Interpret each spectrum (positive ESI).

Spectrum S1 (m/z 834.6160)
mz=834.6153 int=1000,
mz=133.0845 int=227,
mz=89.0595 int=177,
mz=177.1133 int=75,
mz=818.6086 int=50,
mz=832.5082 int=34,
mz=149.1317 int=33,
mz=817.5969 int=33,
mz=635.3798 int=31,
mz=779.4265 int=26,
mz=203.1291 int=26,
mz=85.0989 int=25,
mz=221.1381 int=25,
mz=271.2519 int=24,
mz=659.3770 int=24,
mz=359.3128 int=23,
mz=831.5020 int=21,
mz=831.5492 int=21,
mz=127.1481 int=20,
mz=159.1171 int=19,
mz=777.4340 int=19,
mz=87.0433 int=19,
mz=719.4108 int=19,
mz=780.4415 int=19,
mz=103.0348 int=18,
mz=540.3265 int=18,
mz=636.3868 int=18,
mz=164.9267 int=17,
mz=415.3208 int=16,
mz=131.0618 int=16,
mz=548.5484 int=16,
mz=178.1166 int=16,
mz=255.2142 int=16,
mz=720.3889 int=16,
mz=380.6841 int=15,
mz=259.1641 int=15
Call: Ion formula probably C41H88NO15+. RT = 6.8 min

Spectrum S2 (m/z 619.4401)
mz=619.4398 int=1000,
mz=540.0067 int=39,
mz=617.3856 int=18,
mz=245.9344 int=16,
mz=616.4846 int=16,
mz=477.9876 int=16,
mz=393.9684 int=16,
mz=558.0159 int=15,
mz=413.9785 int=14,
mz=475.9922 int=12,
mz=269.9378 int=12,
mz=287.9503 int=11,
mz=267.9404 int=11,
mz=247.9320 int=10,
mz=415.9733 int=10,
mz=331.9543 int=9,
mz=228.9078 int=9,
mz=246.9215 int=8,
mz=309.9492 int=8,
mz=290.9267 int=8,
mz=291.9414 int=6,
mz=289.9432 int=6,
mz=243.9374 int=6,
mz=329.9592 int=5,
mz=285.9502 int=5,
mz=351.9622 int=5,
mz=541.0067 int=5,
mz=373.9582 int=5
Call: Ion formula probably C31H64NaO10+. Another ion of the same compound would help confirm this. RT = 6.9 min

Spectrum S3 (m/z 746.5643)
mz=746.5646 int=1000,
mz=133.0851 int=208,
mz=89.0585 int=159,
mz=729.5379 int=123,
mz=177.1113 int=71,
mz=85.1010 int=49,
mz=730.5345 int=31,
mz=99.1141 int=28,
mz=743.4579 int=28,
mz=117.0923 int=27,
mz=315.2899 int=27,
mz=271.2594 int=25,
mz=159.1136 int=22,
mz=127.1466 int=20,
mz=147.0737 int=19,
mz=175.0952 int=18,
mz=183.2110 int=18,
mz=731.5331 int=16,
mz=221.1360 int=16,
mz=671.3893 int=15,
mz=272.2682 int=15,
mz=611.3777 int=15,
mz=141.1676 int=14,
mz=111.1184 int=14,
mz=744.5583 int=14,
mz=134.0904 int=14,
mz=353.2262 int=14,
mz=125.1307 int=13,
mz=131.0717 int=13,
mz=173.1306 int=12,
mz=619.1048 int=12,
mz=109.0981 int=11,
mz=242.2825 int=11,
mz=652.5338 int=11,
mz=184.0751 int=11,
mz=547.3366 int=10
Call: Tentatively CCCCCCCCCCCCCOCCOCCOCCOCCOCCOCCOCCOCCOCCOCCOCCOCCO or a related isomer (C37H76O13, [M+NH4]+). This scan alone may not settle the call. Estimated probability 0.51. RT = 6.9 min.
Peak assignments: 746.5646: C37H80NO13+ precursor | 729.5379: C37H77O13+ | 652.5338: C35H74NO9+ | 353.2262: C27H29+ | 315.2899: C19H39O3+ | 242.2825: C16H36N+ | 184.0751: C12H10NO+ | 183.2110: C13H27+ | 177.1113: C8H17O4+ | 175.0952: C8H15O4+ | 133.0851: C6H13O3+ | 85.1010: C6H13+
Ranked candidates for C37H76O13 [M+NH4]+: CCCCCCCCCCCCCOCCOCCOCCOCCOCCOCCOCCOCCOCCOCCOCCOCCO 0.36 | none of these 0.64

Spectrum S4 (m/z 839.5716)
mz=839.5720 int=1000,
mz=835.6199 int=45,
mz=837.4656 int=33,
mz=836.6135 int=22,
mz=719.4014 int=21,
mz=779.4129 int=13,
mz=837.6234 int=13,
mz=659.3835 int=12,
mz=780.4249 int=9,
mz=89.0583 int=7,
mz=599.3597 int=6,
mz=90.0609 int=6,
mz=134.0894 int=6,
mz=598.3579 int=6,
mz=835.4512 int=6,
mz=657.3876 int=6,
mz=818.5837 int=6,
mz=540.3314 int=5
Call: Ion formula probably C41H84NaO15+. Another ion of the same compound would help confirm this. RT = 6.8 min

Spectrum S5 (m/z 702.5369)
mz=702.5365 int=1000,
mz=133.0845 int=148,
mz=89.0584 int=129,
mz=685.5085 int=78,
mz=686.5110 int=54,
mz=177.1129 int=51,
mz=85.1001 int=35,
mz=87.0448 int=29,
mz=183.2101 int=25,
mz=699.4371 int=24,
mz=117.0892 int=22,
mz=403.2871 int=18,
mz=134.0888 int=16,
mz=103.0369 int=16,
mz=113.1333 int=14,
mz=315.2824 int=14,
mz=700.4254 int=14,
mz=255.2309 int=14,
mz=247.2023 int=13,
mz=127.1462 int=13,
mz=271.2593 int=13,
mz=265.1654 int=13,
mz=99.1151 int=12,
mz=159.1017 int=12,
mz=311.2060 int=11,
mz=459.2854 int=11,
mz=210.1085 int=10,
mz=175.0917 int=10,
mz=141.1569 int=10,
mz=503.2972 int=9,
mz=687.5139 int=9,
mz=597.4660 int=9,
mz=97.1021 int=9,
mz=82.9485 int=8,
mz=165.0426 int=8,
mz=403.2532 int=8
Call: Ion formula probably C35H76NO12+. This scan alone may not settle the call. RT = 6.9 min

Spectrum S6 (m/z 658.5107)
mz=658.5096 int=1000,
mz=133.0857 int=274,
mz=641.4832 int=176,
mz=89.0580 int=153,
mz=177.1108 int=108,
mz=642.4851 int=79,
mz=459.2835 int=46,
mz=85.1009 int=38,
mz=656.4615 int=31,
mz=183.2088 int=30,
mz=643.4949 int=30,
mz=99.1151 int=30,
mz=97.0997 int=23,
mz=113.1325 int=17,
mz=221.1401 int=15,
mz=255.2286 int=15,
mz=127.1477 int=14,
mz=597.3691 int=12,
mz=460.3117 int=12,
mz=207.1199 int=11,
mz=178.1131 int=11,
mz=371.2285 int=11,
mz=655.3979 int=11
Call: Tentatively C13-Alcohol-10-ethoxylate, CCCCCCCCCCCCCOCCOCCOCCOCCOCCOCCOCCOCCOCCOCCO or a related isomer (C33H68O11, [M+NH4]+). This scan alone may not settle the call. Estimated probability 0.51. RT = 6.9 min.
Peak assignments: 658.5096: C33H72NO11+ precursor | 641.4832: C33H69O11+ | 371.2285: C16H35O9+ | 177.1108: C8H17O4+ | 133.0857: C6H13O3+ | 127.1477: C9H19+ | 113.1325: C8H17+ | 85.1009: C6H13+
Ranked candidates for C33H68O11 [M+NH4]+: C13-Alcohol-10-ethoxylate, CCCCCCCCCCCCCOCCOCCOCCOCCOCCOCCOCCOCCOCCOCCO 0.31 | none of these 0.69

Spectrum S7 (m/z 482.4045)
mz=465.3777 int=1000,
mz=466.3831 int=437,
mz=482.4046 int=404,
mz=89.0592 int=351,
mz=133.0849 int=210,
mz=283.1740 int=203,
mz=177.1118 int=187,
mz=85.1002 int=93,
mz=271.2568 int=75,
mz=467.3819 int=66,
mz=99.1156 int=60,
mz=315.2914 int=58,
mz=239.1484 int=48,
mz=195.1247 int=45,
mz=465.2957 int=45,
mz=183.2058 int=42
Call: C25H56NO7+; most likely C25H52O7 as [M+NH4]+. No structure assigned. Estimated probability 0.88. RT = 6.8 min.
Peak assignments: 482.4046: C25H56NO7+ precursor | 465.3777: C25H53O7+ | 283.1740: C12H27O7+ | 239.1484: C10H23O6+ | 99.1156: C7H15+ | 85.1002: C6H13+
Ranked candidates for C25H52O7 [M+NH4]+: CCCCCCCCCCCCCOCCOCCOCCOCCOCCOCCO 0.33 | CC(C)CCCCCCCCCCOCCOCCOCCOCCOCCOCCO 0.15 | none of these 0.52

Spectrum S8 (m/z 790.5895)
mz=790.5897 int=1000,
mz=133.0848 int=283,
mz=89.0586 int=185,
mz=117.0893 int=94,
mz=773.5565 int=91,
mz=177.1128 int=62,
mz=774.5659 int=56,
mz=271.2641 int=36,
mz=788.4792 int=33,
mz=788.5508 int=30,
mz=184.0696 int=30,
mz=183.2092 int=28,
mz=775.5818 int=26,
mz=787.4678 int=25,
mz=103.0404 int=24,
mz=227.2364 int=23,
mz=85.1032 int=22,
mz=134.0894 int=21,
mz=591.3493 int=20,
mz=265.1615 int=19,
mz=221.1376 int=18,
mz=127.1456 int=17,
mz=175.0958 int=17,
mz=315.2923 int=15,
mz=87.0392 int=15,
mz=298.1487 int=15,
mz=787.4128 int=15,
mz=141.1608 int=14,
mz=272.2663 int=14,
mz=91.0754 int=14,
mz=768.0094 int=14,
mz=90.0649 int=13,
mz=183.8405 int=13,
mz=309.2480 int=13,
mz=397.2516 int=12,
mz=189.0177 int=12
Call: Ion formula probably C39H84NO14+. Estimated probability 0.61. RT = 6.8 min.
Peak assignments: 790.5897: C39H84NO14+ precursor | 773.5565: C39H81O14+ | 397.2516: C29H33O+ | 298.1487: C11H24NO8+ | 271.2641: C17H35O2+ | 227.2364: C15H31O+ | 221.1376: C10H21O5+ | 177.1128: C8H17O4+ | 175.0958: C8H15O4+ | 133.0848: C6H13O3+ | 91.0754: C4H11O2+ | 89.0586: C4H9O2+
Ranked candidates for C39H80O14 [M+NH4]+: CCCCCCCCCCCCCOCCOCCOCCOCCOCCOCCOCCOCCOCCOCCOCCOCCOCCO 0.13 | CC(C)CCCCCCCCCCOCCOCCOCCOCCOCCOCCOCCOCCOCCOCCOCCOCCOCCO 0.05 | none of these 0.82

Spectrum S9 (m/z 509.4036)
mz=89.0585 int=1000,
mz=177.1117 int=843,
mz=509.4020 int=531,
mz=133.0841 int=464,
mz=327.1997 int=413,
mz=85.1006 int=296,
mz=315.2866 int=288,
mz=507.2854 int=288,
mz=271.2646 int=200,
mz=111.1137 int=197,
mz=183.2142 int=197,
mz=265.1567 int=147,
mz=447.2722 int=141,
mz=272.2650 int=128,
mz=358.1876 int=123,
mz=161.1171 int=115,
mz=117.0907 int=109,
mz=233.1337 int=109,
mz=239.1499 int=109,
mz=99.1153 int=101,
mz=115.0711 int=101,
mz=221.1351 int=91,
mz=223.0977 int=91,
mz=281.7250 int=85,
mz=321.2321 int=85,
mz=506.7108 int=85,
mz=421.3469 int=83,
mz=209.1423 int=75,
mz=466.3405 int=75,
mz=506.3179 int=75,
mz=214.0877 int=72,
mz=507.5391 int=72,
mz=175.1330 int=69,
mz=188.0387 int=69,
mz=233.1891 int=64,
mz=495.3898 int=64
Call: Ion formula probably C27H57O8+. RT = 6.7 min

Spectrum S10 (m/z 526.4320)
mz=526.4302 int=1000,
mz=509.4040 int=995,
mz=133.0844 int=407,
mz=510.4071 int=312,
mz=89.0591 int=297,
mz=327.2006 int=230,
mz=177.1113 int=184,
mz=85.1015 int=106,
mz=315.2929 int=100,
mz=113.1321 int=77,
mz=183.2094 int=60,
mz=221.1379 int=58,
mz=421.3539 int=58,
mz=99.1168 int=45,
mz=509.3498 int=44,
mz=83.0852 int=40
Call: C27H60NO8+; most likely C27H56O8 as [M+NH4]+. No structure assigned. Likely class: Organooxygen compounds. Estimated probability 0.89. RT = 6.7 min.
Peak assignments: 526.4302: C27H60NO8+ precursor | 509.4040: C27H57O8+ | 327.2006: C14H31O8+ | 183.2094: C13H27+ | 113.1321: C8H17+ | 99.1168: C7H15+ | 85.1015: C6H13+ | 83.0852: C6H11+
Ranked candidates for C27H56O8 [M+NH4]+: CCCCCCCCCCCCCOCCOCCOCCOCCOCCOCCOCCO 0.23 | CC(C)CCCCCCCCCCOCCOCCOCCOCCOCCOCCOCCO 0.16 | none of these 0.61

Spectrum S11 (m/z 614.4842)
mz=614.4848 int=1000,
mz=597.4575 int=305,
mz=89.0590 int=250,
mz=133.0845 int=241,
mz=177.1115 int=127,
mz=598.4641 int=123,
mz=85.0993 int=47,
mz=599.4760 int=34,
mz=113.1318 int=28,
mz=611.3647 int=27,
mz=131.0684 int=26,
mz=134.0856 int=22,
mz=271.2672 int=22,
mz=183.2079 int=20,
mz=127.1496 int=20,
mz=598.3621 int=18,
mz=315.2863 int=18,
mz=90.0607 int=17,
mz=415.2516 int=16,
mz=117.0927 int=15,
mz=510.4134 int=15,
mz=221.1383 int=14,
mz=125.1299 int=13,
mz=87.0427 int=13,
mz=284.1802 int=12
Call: C31H68NO10+; most likely C31H64O10 as [M+NH4]+. No structure assigned. This scan alone may not settle the call. Estimated probability 0.70. RT = 6.9 min.
Peak assignments: 614.4848: C31H68NO10+ precursor | 597.4575: C31H65O10+ | 510.4134: C30H56NO5+ | 415.2516: C18H39O10+ | 221.1383: C10H21O5+ | 177.1115: C8H17O4+ | 113.1318: C8H17+ | 89.0590: C4H9O2+
Ranked candidates for C31H64O10 [M+NH4]+: CCCCCCCCCCCCCOCCOCCOCCOCCOCCOCCOCCOCCOCCO 0.13 | none of these 0.87

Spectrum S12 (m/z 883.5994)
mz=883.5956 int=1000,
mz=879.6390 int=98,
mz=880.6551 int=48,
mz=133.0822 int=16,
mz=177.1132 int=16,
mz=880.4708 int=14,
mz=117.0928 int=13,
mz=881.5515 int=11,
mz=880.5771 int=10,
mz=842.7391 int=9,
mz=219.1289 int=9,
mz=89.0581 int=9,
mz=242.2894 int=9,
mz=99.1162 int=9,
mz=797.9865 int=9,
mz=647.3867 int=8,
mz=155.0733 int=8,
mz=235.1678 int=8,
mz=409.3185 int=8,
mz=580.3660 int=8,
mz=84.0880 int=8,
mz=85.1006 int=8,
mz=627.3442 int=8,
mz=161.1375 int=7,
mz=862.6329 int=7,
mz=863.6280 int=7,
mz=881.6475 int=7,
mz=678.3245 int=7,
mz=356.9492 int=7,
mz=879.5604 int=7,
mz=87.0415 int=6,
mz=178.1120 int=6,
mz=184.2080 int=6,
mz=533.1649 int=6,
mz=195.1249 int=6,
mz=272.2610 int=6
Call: Ion formula probably C43H88NaO16+. Another ion of the same compound would help confirm this. RT = 6.8 min

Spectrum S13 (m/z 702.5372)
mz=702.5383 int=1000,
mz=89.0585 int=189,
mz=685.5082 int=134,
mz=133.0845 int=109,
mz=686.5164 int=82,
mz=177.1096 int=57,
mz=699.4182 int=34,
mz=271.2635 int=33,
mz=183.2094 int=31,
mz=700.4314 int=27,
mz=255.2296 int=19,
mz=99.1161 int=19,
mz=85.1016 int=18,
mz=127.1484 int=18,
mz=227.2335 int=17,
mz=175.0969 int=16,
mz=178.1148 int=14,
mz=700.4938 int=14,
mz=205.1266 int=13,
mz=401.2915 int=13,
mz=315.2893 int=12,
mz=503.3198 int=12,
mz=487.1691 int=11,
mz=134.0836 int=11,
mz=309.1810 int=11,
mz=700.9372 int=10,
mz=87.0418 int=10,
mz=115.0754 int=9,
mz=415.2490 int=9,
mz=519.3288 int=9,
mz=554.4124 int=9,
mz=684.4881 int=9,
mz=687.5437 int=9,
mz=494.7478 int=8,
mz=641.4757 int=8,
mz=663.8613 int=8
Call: Ion formula probably C35H76NO12+. This scan alone may not settle the call. Estimated probability 0.72. RT = 6.9 min.
Peak assignments: 702.5383: C35H76NO12+ precursor | 685.5082: C35H73O12+ | 315.2893: C19H39O3+ | 271.2635: C17H35O2+ | 183.2094: C13H27+ | 175.0969: C8H15O4+ | 127.1484: C9H19+ | 115.0754: C6H11O2+ | 99.1161: C7H15+ | 89.0585: C4H9O2+ | 85.1016: C6H13+
Ranked candidates for C35H72O12 [M+NH4]+: CCCCCCCCCCCCCOCCOCCOCCOCCOCCOCCOCCOCCOCCOCCOCCO 0.13 | none of these 0.87

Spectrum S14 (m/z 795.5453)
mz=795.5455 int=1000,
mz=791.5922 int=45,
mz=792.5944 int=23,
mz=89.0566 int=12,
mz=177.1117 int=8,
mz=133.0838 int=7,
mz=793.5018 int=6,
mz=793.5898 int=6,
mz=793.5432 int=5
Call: Ion formula probably C39H80NaO14+. Another ion of the same compound would help confirm this. RT = 6.8 min

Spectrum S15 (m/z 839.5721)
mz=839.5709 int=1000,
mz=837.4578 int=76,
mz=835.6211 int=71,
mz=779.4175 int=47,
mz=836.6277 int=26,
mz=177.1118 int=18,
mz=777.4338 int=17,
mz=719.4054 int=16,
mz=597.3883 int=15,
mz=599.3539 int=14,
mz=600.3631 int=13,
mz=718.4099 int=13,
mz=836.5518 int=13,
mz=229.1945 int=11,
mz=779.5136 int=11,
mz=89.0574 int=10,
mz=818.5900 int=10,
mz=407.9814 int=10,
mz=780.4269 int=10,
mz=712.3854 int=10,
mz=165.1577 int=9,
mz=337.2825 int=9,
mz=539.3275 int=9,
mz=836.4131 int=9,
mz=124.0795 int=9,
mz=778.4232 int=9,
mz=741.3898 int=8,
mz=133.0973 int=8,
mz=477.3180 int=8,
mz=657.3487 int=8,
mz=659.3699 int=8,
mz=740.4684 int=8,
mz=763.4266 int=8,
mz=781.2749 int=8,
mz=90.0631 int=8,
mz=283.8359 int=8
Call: Ion formula probably C41H84NaO15+. Another ion of the same compound would help confirm this. RT = 6.9 min

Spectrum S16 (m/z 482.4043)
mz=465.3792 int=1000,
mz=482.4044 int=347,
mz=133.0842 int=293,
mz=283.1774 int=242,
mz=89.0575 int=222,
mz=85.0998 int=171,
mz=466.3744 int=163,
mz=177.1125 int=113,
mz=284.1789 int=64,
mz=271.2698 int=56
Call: Ion formula probably C25H56NO7+. The call may need more than this one scan. Estimated probability 0.72. RT = 6.8 min.
Peak assignments: 482.4044: C25H56NO7+ precursor | 466.3744: C24H52NO7+ | 465.3792: C25H53O7+
Ranked candidates for C25H52O7 [M+NH4]+: CCCCCCCCCCCCCOCCOCCOCCOCCOCCOCCO 0.16 | CCCCCCCCCCCC(C)OCCOCCOCCOCCOCCOCCO (in silico) 0.03 | none of these 0.81

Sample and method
Source: Homo sapiens
MS platform: maXis impact HD
Material: stool (fecal swab)
Extract: 90% ethanol-water
Method: reverse-phase C18 LC-MS, maXis Impact HD qTOF
Title: American Gut Phase 1 - Metabolomics
